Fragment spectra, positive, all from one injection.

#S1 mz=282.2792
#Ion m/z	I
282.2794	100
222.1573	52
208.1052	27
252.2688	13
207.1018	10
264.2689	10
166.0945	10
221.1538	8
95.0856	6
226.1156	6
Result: Ion formula probably C18H36NO+. Elutes at 9.5 min.

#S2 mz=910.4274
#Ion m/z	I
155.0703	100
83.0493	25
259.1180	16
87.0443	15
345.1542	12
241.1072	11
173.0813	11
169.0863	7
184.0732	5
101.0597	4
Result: Ion formula probably C41H68NO21+. Confidence 0.53. Elutes at 9.9 min.
Fragment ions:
  m/z 83.0493 C5H7O+
  m/z 87.0443 C4H7O2+
  m/z 101.0597 C5H9O2+
  m/z 155.0703 C8H11O3+
  m/z 169.0863 C9H13O3+
  m/z 173.0813 C8H13O4+
  m/z 241.1072 C12H17O5+
  m/z 259.1180 C12H19O6+
  m/z 345.1542 C16H25O8+

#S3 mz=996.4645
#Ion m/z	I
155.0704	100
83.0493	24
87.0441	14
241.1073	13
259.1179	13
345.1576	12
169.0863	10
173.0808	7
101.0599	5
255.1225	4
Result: Fragments with one fitting formula: 173.0808 C8H13O4+, 169.0863 C9H13O3+, 155.0704 C8H11O3+, 87.0441 C4H7O2+, 83.0493 C5H7O+. No confident formula. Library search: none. Elutes at 10.0 min.

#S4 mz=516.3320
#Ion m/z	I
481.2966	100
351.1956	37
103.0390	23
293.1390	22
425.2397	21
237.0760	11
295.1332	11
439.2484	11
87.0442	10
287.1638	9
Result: C30H46NO6+; most likely C30H42O6 as [M+NH4]+. No structure assigned. Elutes at 10.6 min.

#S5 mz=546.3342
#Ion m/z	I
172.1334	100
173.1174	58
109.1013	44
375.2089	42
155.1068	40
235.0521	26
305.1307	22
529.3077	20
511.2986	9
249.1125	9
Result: Neutral losses: NH3 to 529.3077. Fragments with one fitting formula: 173.1174 C9H17O3+, 172.1334 C9H18NO2+, 155.1068 C9H15O2+, 109.1013 C8H13+. Formula candidates: C31H49NO5P+ (score 0.33, explains 95%). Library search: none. Elutes at 10.7 min.

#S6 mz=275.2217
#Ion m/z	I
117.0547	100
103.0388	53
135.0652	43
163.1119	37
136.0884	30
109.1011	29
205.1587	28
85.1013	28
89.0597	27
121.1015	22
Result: C15H31O4+; most likely C15H30O4 as [M+H]+. No structure assigned. Confidence 0.77. Elutes at 10.8 min.
Fragment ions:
  m/z 85.1013 C6H13+ (loss of C9H18O4)
  m/z 103.0388 C4H7O3+ (loss of C11H24O)
  m/z 109.1011 C8H13+ (loss of C7H18O4)
  m/z 117.0547 C5H9O3+ (loss of C10H22O)
  m/z 121.1015 C9H13+ (loss of C6H18O4)
  m/z 135.0652 C5H11O4+ (loss of C10H20)
  m/z 136.0884 C9H12O+•
  m/z 205.1587 C14H21O+ (loss of CH10O3)

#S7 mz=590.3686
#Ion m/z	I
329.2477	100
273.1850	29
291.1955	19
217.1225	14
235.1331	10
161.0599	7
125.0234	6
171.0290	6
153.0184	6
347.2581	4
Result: Formula candidates: C33H52NO8+ (score 0.84, explains 91%). Assuming C33H52NO8+: fragments: 347.2581 C22H35O3+, 329.2477 C22H33O2+, 291.1955 C18H27O3+, 273.1850 C18H25O2+, 235.1331 C14H19O3+, 217.1225 C14H17O2+, 171.0290 C7H7O5+, 161.0599 C10H9O2+, 153.0184 C7H5O4+, 125.0234 C6H5O3+. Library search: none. Elutes at 10.8 min.

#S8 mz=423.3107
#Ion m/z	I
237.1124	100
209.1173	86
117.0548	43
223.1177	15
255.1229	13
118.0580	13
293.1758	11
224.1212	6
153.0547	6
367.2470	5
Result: C25H43O5+; most likely C25H42O5 as [M+H]+. No structure assigned. Confidence 0.81. Elutes at 11.2 min.
Fragment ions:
  m/z 117.0548 C5H9O3+
  m/z 153.0547 C8H9O3+
  m/z 209.1173 C12H17O3+
  m/z 237.1124 C13H17O4+ (loss of C12H26O)
  m/z 255.1229 C13H19O5+ (loss of C12H24)
  m/z 293.1758 C17H25O4+ (loss of C8H18O)

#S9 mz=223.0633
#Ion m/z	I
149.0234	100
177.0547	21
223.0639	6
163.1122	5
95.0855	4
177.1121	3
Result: Reads as calcium adduct ion (CaC10H15O3+). Confidence 0.57. Elutes at 11.4 min.

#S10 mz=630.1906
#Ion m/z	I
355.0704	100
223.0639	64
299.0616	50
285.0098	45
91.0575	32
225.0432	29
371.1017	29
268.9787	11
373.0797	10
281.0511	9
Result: Reads as siloxane background ion. Confidence 0.95. Elutes at 12.0 min.

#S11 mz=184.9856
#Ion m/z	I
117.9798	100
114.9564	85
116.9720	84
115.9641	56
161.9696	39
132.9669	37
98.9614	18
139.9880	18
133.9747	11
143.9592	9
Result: Reads as inorganic or metal-containing ion. Confidence 0.80. Elutes at 12.8 min.

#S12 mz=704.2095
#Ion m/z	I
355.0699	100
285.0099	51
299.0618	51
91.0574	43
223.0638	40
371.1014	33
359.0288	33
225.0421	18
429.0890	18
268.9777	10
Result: Reads as siloxane background ion. Confidence 0.95. Elutes at 12.8 min.

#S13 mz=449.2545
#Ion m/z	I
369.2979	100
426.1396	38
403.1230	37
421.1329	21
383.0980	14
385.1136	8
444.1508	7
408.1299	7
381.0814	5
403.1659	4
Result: Ion formula C20H42NaO7S+; adduct and structure open. This ion alone may not settle the call. Some main peaks are unassigned, so the spectrum may be mixed. Elutes at 13.0 min.

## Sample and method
Source given for the study: Ocean Environmental Samples
MS platform: Q Exactive
Method: Q Exactive LC-MS
Dataset: 220420 PlumesBlooms EnvMetabOrbi
